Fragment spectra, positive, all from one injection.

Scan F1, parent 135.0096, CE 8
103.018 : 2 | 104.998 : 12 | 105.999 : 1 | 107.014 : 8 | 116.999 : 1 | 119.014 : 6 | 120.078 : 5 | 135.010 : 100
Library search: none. Formula: undetermined. Precursor loses H2O to 116.999, CO to 107.014, CH2O to 104.998. RT 808 s.

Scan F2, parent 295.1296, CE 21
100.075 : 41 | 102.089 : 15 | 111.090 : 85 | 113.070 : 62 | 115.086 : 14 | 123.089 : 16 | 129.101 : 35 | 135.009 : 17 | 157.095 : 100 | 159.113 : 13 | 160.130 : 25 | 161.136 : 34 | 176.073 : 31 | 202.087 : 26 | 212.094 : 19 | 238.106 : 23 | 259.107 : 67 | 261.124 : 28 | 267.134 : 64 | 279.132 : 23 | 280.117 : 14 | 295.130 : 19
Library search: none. Formula: undetermined. Precursor loses CO to 267.134. Low-mass fragments fit 129.101 C6H13N2O+, 113.070 C5H9N2O+, 111.090 C6H11N2+, 100.075 C5H10NO+. RT 794 s.

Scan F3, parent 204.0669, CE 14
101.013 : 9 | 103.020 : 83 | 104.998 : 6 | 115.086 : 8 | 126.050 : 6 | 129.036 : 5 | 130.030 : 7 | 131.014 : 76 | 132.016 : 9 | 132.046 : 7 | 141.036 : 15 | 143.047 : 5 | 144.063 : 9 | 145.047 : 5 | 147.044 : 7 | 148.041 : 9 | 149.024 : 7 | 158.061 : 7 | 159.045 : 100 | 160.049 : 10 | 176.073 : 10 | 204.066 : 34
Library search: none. Formula: undetermined. Precursor loses CO to 176.073, CH3NO to 159.045. RT 786 s.

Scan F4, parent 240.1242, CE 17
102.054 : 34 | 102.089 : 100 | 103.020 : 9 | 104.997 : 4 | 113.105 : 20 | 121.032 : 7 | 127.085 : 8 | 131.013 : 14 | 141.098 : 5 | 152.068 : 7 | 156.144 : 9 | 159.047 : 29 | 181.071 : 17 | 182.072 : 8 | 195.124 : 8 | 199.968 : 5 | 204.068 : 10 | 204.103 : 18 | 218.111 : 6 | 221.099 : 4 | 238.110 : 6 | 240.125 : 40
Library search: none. Formula: undetermined. Precursor loses 2 H2O to 204.103. RT 795 s.

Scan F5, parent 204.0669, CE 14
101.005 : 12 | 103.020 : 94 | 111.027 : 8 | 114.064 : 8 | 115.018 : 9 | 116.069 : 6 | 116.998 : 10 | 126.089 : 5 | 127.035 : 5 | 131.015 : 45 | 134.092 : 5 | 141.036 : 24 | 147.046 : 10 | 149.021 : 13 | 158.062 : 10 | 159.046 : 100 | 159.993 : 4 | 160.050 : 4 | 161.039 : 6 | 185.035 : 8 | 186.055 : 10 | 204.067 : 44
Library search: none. Formula: undetermined. Precursor loses CH3NO to 159.046, CH2O2 to 158.062. Low-mass fragments fit 116.069 C5H10NO2+. RT 808 s.

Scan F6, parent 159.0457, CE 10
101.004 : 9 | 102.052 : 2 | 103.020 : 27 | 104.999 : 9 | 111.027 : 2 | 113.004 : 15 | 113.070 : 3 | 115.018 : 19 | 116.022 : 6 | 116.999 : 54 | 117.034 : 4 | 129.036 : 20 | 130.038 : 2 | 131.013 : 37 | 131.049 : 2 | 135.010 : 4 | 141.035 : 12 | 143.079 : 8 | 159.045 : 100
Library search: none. Formula: undetermined. Precursor loses H2O to 141.035, C2H4 to 131.013, C3H6 to 116.999, C2H6O to 113.004. Low-mass fragments fit 113.070 C5H9N2O+. RT 797 s.

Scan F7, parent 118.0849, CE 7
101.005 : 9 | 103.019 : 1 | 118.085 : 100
Ion formula C5H12NO2+; adduct and structure open. This scan alone may not settle the call. RT 805 s.

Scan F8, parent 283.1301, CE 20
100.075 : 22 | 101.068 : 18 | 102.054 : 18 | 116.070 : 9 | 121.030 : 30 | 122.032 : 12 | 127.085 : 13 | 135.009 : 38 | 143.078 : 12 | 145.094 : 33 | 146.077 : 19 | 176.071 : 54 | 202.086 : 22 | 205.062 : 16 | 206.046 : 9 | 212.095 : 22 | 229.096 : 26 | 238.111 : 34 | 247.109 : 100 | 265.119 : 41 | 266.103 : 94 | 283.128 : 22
C10H23N2O5S+; most likely C10H22N2O5S as [M+H]+. No structure assigned. RT 790 s.
Peaks: m/z 283.128 C10H23N2O5S+ (precursor) | m/z 266.103 C10H20NO5S+ (loss of NH3) | m/z 265.119 C10H21N2O4S+ (loss of H2O) | m/z 247.109 C10H19N2O3S+ (loss of 2 H2O) | m/z 212.095 C10H16N2OS+• | m/z 206.046 C7H12NO4S+ (loss of C3H11NO) | m/z 205.062 C7H13N2O3S+ (loss of C3H10O2) | m/z 135.009 C4H7O3S+ | m/z 127.085 C6H11N2O+ | m/z 121.030 C4H9O2S+ | m/z 102.054 C4H8NO2+ | m/z 100.075 C5H10NO+

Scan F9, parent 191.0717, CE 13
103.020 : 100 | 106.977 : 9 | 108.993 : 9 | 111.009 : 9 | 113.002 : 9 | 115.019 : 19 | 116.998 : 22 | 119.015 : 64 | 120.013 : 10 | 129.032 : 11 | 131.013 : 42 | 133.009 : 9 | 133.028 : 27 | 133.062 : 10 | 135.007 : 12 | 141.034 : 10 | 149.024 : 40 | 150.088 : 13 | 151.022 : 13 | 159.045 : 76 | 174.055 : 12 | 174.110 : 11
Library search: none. Formula: undetermined. Precursor loses CH4O to 159.045. RT 808 s.

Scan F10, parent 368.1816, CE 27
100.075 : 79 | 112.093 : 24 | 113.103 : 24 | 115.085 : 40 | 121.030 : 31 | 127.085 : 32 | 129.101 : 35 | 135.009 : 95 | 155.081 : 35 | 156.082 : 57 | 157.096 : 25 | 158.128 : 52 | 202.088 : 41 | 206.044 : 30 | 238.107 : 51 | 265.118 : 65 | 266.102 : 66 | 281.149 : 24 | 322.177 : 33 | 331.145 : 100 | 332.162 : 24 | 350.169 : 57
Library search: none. Formula: undetermined. Precursor loses CH2O2 to 322.177. Low-mass fragments fit 127.085 C6H11N2O+, 100.075 C5H10NO+. RT 802 s.

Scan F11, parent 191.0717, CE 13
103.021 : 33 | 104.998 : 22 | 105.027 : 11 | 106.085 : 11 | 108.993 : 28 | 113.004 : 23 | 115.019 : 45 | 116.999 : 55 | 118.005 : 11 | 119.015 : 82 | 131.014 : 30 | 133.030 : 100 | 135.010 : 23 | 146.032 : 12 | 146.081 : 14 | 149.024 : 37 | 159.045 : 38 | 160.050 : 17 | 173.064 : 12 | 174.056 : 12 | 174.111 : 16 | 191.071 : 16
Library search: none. Formula: undetermined. Precursor loses CH4O to 159.045, C3H6 to 149.024, C4H8 to 135.010. RT 787 s.

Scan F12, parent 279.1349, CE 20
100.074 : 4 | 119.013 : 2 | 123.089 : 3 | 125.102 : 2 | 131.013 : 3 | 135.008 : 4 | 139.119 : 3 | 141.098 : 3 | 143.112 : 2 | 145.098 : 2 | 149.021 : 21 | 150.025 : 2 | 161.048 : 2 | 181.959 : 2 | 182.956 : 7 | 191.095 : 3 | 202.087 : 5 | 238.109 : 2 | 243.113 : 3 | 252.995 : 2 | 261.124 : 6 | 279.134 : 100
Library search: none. Formula: undetermined. Precursor loses H2O to 261.124, 2 H2O to 243.113. Low-mass fragments fit 100.074 C5H10NO+. RT 804 s.

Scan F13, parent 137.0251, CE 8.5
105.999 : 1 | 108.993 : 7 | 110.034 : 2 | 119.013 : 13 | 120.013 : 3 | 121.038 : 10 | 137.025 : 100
Ion formula probably C4H9O3S+. This scan alone may not settle the call. RT 787 s.

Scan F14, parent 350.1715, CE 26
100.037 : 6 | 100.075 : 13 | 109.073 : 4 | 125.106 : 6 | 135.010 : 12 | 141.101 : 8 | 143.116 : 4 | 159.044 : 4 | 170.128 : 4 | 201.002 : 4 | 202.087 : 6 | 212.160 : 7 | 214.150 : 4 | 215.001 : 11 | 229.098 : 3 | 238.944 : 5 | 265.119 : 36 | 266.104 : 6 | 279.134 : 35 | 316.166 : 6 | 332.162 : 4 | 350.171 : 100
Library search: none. Tentative formulas, best first: C14H28N3O5S+, score 0.21. Low-mass fragments fit 143.116 C7H15N2O+, 141.101 C7H13N2O+, 125.106 C7H13N2+, 100.075 C5H10NO+. RT 790 s.

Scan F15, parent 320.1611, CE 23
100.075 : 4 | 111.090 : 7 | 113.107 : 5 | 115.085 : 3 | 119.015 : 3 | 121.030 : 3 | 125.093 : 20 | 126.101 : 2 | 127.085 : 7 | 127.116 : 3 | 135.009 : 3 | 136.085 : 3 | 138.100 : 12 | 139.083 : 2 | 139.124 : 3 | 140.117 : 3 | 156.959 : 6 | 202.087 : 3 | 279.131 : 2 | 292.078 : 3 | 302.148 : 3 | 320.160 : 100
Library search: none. Formula: undetermined. Low-mass fragments fit 136.085 C7H10N3+, 127.085 C6H11N2O+, 111.090 C6H11N2+, 100.075 C5H10NO+. RT 793 s.

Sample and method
Source: Homo sapiens
Mass spectrometer: Agilent 6550 QTOF
Material: follicular fluid
Method: HILIC positive mode
This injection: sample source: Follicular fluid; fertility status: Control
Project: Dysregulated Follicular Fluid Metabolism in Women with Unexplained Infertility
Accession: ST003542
